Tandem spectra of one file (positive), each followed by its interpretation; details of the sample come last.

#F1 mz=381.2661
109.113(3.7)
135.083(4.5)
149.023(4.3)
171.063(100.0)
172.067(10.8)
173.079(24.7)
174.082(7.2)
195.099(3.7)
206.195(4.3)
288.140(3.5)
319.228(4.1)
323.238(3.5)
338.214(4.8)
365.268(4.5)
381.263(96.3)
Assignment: Best ion formula, uncertain: C20H38NaO5+. RT = 31.1 min

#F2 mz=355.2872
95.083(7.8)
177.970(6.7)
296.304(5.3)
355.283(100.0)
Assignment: Best ion formula, uncertain: C21H39O4+. RT = 41.6 min

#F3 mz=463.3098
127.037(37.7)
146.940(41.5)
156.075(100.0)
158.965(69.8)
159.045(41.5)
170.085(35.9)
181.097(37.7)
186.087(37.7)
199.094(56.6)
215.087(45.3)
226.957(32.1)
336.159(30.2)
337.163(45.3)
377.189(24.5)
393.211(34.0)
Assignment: Best ion formula, uncertain: C27H43O6+. RT = 37.6 min

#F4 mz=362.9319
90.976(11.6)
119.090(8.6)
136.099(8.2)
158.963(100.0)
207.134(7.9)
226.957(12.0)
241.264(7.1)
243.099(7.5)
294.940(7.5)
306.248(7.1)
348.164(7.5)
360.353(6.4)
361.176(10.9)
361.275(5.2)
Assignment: Likely inorganic or metal-containing ion. RT = 38.1 min

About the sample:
Organism: Pseudomonas aeruginosa
Acquired on: maXis
Preparation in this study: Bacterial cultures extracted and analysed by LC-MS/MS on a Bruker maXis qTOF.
Strain: PAO1 phzF2 transposon mutant
Genotype: phzF2 transposon insertion mutant
Dataset: Paeruginosa PAO1 - PhzF2 metabolomics
MassIVE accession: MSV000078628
